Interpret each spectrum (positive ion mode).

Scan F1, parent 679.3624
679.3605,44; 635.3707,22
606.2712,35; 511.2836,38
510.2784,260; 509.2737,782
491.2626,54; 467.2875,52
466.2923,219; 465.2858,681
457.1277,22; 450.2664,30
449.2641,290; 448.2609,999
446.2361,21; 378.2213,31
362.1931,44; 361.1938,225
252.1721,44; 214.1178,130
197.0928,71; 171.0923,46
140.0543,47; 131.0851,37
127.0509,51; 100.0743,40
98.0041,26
Tentatively CC(C)c1nc(CN(C)C(=O)NC(CCN2CCOCC2)C(=O)NC(CCC(Cc2ccccc2)NC(=O)O)Cc2ccccc2)cs1 or a related isomer (C36H50N6O5S, [M+H]+). It comes off at 313 s.
Peak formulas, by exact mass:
- m/z 127.0509 C5H7N2O2+
- m/z 171.0923 C11H11N2+
- m/z 197.0928 C9H13N2O3+
- m/z 214.1178 C9H16N3O3+
- m/z 362.1931 C24H28NS+
- m/z 491.2626 C31H39O3S+
- m/z 679.3605 C36H51N6O5S+ (precursor)
Candidates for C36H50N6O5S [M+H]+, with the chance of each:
- CC(C)c1nc(CN(C)C(=O)NC(CCN2CCOCC2)C(=O)NC(CCC(Cc2ccccc2)NC(=O)O)Cc2ccccc2)cs1 0.39
- something else 0.61

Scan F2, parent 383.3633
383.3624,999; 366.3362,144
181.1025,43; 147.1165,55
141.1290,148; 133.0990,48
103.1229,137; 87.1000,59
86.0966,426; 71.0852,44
Ion C23H47N2O2+, likely [M+H]+ of C23H46N2O2; structure open. It comes off at 341 s.
Peak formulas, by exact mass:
- m/z 71.0852 C5H11+
- m/z 86.0966 C5H12N+
- m/z 103.1229 C5H15N2+
- m/z 147.1165 C11H15+
- m/z 366.3362 C23H44NO2+
- m/z 383.3624 C23H47N2O2+ (precursor)

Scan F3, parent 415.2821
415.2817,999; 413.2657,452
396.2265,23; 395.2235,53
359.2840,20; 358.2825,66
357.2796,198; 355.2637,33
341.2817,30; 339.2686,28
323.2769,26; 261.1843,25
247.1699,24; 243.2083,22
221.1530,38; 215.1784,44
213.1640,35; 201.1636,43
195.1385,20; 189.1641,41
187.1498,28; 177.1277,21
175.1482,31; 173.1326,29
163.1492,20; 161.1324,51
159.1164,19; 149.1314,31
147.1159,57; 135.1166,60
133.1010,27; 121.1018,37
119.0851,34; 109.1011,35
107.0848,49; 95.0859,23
Ion formula C24H40NaO4+; adduct and structure open. It comes off at 352 s.

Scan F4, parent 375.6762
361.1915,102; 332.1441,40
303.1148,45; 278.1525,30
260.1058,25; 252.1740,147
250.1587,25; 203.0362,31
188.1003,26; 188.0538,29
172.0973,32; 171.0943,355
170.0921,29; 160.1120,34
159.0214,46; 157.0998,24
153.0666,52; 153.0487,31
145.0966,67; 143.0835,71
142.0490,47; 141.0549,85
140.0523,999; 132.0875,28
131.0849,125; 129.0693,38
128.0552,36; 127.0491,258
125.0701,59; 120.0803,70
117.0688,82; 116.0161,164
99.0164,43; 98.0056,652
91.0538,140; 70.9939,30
Low-mass fragments fit 145.0966 C6H13N2O2+, 131.0849 C10H11+, 120.0803 C8H10N+, 91.0538 C7H7+. It comes off at 303 s.

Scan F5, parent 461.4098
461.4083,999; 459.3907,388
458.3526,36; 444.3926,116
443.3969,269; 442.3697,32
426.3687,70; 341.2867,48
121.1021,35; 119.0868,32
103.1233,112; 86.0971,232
Ion C29H53N2O2+, likely [M+H]+ of C29H52N2O2; structure open. It comes off at 321 s.

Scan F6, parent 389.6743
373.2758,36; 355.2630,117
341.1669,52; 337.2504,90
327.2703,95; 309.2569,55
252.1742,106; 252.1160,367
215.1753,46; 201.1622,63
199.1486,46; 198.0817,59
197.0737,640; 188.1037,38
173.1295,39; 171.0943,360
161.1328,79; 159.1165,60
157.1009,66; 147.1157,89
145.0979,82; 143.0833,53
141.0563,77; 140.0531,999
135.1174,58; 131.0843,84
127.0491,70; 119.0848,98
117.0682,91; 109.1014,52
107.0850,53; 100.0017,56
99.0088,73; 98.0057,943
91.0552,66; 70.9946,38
Low-mass fragments fit 161.1328 C12H17+, 159.1165 C12H15+, 157.1009 C12H13+, 135.1174 C10H15+, 119.0848 C9H11+, 109.1014 C8H13+, 107.0850 C8H11+. It comes off at 329 s.

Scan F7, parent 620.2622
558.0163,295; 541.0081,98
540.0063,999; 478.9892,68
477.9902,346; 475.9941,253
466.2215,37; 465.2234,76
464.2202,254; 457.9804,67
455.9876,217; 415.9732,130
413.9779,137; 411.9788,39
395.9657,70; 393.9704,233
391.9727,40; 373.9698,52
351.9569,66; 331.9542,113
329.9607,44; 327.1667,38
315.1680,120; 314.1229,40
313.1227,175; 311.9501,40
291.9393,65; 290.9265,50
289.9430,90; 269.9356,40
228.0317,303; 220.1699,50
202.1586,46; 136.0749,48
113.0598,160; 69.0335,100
Low-mass fragments fit 113.0598 C6H9O2+, 69.0335 C4H5O+. It comes off at 317 s.

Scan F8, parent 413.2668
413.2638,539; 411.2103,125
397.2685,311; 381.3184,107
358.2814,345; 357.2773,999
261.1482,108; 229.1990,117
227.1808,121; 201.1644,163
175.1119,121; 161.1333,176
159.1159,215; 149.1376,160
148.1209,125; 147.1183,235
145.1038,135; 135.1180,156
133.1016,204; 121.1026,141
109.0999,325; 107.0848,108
Ion C24H38NaO4+, likely [M+Na]+ of C24H38O4; structure open. It comes off at 329 s.

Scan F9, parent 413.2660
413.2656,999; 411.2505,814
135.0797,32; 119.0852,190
Ion formula C24H38NaO4+; adduct and structure open. It comes off at 338 s.

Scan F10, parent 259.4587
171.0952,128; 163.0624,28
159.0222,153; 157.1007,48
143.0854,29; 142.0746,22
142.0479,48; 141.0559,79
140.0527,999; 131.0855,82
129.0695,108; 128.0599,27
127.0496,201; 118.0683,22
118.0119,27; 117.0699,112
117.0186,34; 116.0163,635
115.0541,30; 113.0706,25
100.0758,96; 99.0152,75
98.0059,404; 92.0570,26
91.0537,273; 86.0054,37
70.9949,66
Unassigned. It comes off at 311 s.

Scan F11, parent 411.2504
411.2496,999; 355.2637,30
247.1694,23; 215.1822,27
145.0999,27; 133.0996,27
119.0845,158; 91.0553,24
Tentative composition C24H36NaO4+. It comes off at 342 s.

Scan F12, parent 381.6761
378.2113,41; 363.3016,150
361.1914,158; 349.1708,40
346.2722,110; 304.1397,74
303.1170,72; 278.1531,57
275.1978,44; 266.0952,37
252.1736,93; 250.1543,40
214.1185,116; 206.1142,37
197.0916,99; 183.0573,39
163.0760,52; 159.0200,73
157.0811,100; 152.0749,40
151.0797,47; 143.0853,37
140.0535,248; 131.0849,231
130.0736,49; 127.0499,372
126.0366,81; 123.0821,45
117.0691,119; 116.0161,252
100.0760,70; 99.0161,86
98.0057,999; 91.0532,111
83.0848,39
Low-mass fragments fit 131.0849 C10H11+, 127.0499 C5H7N2O2+, 117.0691 C9H9+, 100.0760 C5H10NO+. It comes off at 301 s.

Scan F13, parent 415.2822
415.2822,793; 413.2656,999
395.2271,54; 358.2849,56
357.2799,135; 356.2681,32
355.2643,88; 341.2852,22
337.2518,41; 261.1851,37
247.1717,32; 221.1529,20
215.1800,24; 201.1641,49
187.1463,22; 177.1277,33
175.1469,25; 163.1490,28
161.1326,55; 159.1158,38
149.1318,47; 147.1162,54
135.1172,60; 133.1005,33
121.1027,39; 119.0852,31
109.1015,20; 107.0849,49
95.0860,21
Ion formula C24H40NaO4+; adduct and structure open. It comes off at 353 s.

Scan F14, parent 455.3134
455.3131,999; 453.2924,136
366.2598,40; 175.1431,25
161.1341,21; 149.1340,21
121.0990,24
Ion formula C27H44NaO4+; adduct and structure open. Another ion of the same compound would help confirm this. It comes off at 391 s.

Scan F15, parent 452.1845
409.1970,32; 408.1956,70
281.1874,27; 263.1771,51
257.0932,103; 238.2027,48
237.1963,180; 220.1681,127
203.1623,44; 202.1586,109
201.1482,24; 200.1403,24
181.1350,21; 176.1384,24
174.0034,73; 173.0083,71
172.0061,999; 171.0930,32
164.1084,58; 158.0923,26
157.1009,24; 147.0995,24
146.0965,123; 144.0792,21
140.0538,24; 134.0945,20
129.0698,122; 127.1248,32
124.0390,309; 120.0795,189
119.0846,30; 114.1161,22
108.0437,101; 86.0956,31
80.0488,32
Tentative composition C21H30N3O6S+. It comes off at 295 s.
Peak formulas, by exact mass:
- m/z 108.0437 C6H6NO+
- m/z 124.0390 C6H6NO2+
- m/z 129.0698 C10H9+
- m/z 146.0965 C10H12N+
- m/z 172.0061 C6H6NO3S+
- m/z 174.0034 C5H4NO6+
- m/z 202.1586 C14H20N+
- m/z 237.1963 C14H25N2O+
- m/z 408.1956 C20H30N3O4S+

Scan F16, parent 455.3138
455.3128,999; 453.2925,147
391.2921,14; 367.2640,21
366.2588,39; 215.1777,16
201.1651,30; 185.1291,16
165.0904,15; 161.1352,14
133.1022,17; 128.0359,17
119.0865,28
Ion formula C27H44NaO4+; adduct and structure open. Another ion of the same compound would help confirm this. It comes off at 389 s.

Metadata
Sample origin: Homo sapiens
Acquired on: maXis
Preparation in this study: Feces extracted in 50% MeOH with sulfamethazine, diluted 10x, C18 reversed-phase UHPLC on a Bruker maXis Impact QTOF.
Method: C18 RP-UHPLC, Bruker maXis Impact
Extract: 50% methanol
Material: feces
Clinical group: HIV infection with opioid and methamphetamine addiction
Treatment: no buffer
Data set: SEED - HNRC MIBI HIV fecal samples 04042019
